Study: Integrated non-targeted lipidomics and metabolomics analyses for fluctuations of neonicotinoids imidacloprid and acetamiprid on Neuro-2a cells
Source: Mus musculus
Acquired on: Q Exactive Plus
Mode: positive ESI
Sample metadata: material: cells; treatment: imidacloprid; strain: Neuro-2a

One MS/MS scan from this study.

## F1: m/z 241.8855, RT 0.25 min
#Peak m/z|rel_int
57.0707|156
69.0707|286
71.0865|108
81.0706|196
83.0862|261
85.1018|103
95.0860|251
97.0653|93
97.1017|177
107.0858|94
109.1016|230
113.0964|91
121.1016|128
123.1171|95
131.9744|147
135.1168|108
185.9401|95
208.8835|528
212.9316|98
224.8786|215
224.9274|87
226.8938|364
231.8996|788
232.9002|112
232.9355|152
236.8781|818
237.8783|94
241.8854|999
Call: No annotation.
